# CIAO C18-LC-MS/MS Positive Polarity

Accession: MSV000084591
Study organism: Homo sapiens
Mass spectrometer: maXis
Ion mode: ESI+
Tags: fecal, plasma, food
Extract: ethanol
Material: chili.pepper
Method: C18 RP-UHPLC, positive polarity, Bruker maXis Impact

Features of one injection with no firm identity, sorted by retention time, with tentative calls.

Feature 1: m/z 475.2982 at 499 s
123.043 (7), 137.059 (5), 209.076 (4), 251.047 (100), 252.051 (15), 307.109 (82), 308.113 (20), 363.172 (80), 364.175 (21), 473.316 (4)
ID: Likely formula C28H43O4P ([M+H]+, ion C28H44O4P+). Class: Organic phosphoric acids and derivatives.
Chance of each structure for C28H43O4P [M+H]+: 0.30 bis(2,4-ditert-butylphenyl) hydrogen phosphate, CC(C)(C)c1ccc(OP(=O)(O)Oc2ccc(C(C)(C)C)cc2C(C)(C)C)c(C(C)(C)C)c1 | 0.07 bis(2,6-ditert-butylphenyl) hydrogen phosphate, CC(C)(C)c1cccc(C(C)(C)C)c1OP(=O)(O)Oc1c(C(C)(C)C)cccc1C(C)(C)C | 0.04 CC(C)(C)CC(C)(C)c1ccc(OP(=O)(O)Oc2ccc(C(C)(C)CC(C)(C)C)cc2)cc1 | 0.03 bis(3,5-ditert-butylphenyl) hydrogen phosphate, CC(C)(C)c1cc(OP(=O)(O)Oc2cc(C(C)(C)C)cc(C(C)(C)C)c2)cc(C(C)(C)C)c1 | 0.56 other
Peaks: m/z 307.109 C16H20O4P+ | m/z 363.172 C20H28O4P+

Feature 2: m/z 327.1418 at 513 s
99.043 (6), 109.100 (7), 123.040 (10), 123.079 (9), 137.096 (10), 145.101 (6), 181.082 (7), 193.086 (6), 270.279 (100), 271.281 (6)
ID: Best ion formula, uncertain: C14H24NaO7+. The call may need more than this one scan. Much of the strong signal is not assigned to this ion.

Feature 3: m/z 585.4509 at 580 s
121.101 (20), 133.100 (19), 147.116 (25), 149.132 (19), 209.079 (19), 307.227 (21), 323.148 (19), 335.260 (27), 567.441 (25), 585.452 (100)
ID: Best ion formula, uncertain: C37H61O5+.
Peaks: m/z 121.101 C9H13+ | m/z 133.100 C10H13+ | m/z 147.116 C11H15+ | m/z 149.132 C11H17+ | m/z 209.079 C11H13O4+ | m/z 307.227 C19H31O3+ | m/z 335.260 C21H35O3+ | m/z 567.441 C37H59O4+ | m/z 585.452 precursor

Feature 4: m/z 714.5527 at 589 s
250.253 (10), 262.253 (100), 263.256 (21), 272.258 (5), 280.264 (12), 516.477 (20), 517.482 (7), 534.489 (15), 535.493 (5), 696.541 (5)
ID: A weak lead: HexCer 34:2;O3, C40H75NO9, [M+H]+.
Peaks: m/z 250.253 C17H32N+ | m/z 262.253 C18H32N+ | m/z 272.258 C16H34NO2+ | m/z 280.264 C18H34NO+ | m/z 516.477 C34H62NO2+ | m/z 534.489 C34H64NO3+ | m/z 696.541 C40H74NO8+

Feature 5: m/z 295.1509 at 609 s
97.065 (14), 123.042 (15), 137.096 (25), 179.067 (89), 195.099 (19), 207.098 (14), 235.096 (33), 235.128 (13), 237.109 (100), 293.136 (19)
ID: Best ion formula, uncertain: C12H19N6O3+. The call may need more than this one scan.
Chance of each structure for C12H18N6O3 [M+H]+: 0.52 Puromycin aminonucleoside, CN(C)c1ncnc2c1ncn2C1OC(CO)C(N)C1O | 0.03 CN(C)c1ncnc2c1ncn2C1OC(CO)C(O)C1N | 0.45 other
Peaks: m/z 97.065 C6H9O+ | m/z 179.067 C6H7N6O+ | m/z 195.099 C7H11N6O+ | m/z 207.098 C8H11N6O+ | m/z 235.128 C10H15N6O+ | m/z 237.109 C9H13N6O2+

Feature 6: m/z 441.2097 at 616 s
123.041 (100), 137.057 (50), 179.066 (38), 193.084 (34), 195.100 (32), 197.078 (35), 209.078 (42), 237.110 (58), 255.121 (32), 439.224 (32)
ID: Likely formula C20H34O9 ([M+Na]+, ion C20H34NaO9+). A better scan would help confirm this.
Peaks: m/z 123.041 C5H8NaO2+ | m/z 137.057 C6H10NaO2+ | m/z 179.066 C8H12NaO3+ | m/z 197.078 C8H14NaO4+ | m/z 209.078 C9H14NaO4+

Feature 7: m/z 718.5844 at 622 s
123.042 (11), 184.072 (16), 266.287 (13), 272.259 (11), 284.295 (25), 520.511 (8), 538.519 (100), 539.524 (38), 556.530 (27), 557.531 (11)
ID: Likely the lipid HexCer 34:0;O3 (C40H79NO9, [M+H]+).
Peaks: m/z 272.259 C16H34NO2+ | m/z 284.295 C18H38NO+ | m/z 520.511 C34H66NO2+ | m/z 538.519 C34H68NO3+ | m/z 556.530 C34H70NO4+

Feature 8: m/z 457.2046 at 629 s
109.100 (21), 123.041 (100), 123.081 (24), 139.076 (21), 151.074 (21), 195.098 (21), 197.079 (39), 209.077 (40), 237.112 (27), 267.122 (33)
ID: Likely formula C20H34O10 ([M+Na]+, ion C20H34NaO10+). A better scan would help confirm this.
Peaks: m/z 109.100 C8H13+ | m/z 123.041 C5H8NaO2+ | m/z 123.081 C8H11O+ | m/z 139.076 C8H11O2+ | m/z 151.074 C9H11O2+ | m/z 195.098 C9H16NaO3+ | m/z 209.077 C9H14NaO4+ | m/z 237.112 C13H17O4+ | m/z 267.122 C14H19O5+
